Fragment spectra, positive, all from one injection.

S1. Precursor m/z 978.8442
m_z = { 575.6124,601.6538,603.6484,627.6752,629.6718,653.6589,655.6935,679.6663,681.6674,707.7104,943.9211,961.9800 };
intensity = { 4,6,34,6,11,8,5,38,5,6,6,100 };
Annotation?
Ion formula probably C63H112NO6+. Some main peaks are unassigned, so the spectrum may be mixed. It comes off at 28.1 min.

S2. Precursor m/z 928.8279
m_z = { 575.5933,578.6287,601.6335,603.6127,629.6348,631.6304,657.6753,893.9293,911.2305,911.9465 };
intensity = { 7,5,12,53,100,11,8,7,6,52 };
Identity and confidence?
The ion is C59H110NO6+. This scan alone may not settle the call. It comes off at 28.2 min.

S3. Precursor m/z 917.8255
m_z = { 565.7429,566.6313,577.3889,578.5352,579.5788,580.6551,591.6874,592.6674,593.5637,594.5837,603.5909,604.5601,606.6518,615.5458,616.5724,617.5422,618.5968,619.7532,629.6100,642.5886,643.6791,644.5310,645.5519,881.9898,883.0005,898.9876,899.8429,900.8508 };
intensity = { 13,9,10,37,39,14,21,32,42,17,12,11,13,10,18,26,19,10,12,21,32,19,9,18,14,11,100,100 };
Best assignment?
The ion is C57H109N2O6+. Another ion of the same compound would help confirm this. It comes off at 28.3 min.

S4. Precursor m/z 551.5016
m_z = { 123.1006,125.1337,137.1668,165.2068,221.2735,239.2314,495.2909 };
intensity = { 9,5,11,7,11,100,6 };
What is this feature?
Ion formula probably C35H67O4+. This scan alone may not settle the call. It comes off at 28.3 min.

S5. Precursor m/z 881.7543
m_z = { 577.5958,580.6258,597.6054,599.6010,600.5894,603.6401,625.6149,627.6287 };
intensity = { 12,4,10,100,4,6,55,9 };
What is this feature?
The ion is C55H102NaO6+. This scan alone may not settle the call. It comes off at 28.3 min.

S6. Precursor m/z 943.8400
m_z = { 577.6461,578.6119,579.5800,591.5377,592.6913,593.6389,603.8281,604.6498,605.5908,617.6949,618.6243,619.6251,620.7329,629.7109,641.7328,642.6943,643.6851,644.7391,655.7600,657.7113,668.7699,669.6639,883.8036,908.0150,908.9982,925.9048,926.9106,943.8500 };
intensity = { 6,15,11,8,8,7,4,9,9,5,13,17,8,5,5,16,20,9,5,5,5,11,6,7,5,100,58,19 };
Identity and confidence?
Ion formula probably C59H111N2O6+. Another ion of the same compound would help confirm this. Some main peaks are unassigned, so the spectrum may be mixed. It comes off at 28.3 min.

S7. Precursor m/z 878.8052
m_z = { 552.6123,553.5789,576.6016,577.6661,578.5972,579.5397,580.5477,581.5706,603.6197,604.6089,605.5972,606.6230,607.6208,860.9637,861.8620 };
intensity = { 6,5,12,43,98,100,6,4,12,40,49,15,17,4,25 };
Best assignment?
Ion formula probably C55H106NO6+. What was isolated is the M+2 isotope of that ion. It comes off at 28.3 min.

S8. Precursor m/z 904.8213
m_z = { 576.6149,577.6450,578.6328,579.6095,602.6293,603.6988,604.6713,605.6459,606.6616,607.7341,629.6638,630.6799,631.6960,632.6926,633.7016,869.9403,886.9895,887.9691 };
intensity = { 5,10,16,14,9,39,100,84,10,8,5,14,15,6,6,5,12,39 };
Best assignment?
Ion formula probably C57H108NO6+. What was isolated is the M+2 isotope of that ion. It comes off at 28.3 min.

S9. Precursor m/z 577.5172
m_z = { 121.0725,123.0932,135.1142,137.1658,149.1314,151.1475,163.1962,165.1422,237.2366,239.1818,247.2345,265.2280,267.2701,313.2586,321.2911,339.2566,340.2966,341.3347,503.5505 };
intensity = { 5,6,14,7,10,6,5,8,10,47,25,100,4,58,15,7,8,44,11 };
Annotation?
The ion is C37H69O4+. This scan alone may not settle the call. Some main peaks are unassigned, so the spectrum may be mixed. It comes off at 28.4 min.

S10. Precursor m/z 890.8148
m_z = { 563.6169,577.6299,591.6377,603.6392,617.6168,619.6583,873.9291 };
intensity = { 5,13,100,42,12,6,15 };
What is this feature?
Ion formula probably C56H108NO6+. This scan alone may not settle the call. It comes off at 28.4 min.

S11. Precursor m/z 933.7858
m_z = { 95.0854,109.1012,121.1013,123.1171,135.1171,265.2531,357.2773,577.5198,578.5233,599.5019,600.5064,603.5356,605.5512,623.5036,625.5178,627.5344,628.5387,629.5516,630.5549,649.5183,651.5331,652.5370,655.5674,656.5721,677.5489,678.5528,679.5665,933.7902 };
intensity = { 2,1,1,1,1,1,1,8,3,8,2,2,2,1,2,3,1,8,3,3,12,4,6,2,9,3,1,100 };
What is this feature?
Likely formula C59H106O6 ([M+Na]+, ion C59H106NaO6+). Class: Glycerolipids. Estimated probability 0.87. It comes off at 28.4 min.
Peaks: 933.7902 = precursor; 677.5489 = C43H74NaO4+; 655.5674 = C43H75O4+; 649.5183 = C41H70NaO4+; 629.5516 = C41H73O4+; 605.5512 = C39H73O4+; 603.5356 = C39H71O4+; 577.5198 = C37H69O4+; 357.2773 = C22H38NaO2+; 265.2531 = C18H33O+; 135.1171 = C10H15+; 123.1171 = C9H15+; 121.1013 = C9H13+; 109.1012 = C8H13+; 95.0854 = C7H11+

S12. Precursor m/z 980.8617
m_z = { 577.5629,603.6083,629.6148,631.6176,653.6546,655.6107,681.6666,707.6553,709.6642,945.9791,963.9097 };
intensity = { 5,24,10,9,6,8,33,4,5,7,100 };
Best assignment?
Ion formula probably C63H114NO6+. This scan alone may not settle the call. Some main peaks are unassigned, so the spectrum may be mixed. It comes off at 28.5 min.

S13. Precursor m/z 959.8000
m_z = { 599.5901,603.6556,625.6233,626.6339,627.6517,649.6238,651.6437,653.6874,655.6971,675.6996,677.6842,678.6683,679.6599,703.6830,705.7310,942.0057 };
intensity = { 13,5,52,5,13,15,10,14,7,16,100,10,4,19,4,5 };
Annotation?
The ion is C61H108NaO6+. Another ion of the same compound would help confirm this. It comes off at 28.5 min.

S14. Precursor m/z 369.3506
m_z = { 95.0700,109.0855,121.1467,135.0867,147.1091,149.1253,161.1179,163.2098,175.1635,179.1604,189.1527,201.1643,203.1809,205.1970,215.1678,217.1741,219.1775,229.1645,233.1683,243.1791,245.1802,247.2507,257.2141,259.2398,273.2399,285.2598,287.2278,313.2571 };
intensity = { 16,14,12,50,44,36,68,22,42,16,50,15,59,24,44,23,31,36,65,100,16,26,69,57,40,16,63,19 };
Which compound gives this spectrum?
The ion is C27H45+. This scan alone may not settle the call. Some main peaks are unassigned, so the spectrum may be mixed. It comes off at 28.5 min.

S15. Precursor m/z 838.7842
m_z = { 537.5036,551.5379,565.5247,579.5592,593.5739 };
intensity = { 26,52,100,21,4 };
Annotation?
The ion is C52H104NO6+. It comes off at 28.6 min.

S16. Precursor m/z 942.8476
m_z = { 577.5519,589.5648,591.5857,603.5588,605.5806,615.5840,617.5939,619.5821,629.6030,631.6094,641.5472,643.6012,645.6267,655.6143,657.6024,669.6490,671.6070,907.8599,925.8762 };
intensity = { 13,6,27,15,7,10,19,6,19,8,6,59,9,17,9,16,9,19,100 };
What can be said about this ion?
Ion formula probably C60H112NO6+. It comes off at 28.6 min.

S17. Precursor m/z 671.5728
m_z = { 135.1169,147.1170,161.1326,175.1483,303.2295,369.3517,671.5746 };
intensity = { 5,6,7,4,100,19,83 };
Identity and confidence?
Tentatively the lipid CE 18:2 (C45H76O2, [M+Na]+). Estimated probability 0.57. It comes off at 28.7 min.
Peaks: 671.5746 = precursor; 369.3517 = C27H45+; 303.2295 = C18H32NaO2+; 175.1483 = C13H19+; 161.1326 = C12H17+; 147.1170 = C11H15+; 135.1169 = C10H15+

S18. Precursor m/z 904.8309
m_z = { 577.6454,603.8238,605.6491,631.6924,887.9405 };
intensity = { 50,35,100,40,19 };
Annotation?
Ion formula probably C57H110NO6+. It comes off at 28.7 min.

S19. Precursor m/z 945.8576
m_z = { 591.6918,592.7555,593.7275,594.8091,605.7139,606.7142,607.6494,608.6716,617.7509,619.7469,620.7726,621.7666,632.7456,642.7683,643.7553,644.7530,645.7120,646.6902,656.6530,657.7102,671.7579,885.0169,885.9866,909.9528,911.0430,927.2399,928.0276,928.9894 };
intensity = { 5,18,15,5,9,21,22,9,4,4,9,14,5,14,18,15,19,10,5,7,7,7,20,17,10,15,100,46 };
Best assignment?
Ion formula probably C59H113N2O6+. Another ion of the same compound would help confirm this. It comes off at 28.8 min.

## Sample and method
Source: Homo sapiens
Mass spectrometer: LTQ Orbitrap Velos
Study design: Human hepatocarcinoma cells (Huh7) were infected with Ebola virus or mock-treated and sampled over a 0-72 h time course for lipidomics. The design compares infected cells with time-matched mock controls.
Run details: time: 8 h; material: hepatocarcinoma cell line cells; method: lipidomics LC-MS/MS positive mode, LTQ Orbitrap Velos; treatment: Ebola virus infection; extract: chloroform/methanol lipid phase (MPLEx)
Data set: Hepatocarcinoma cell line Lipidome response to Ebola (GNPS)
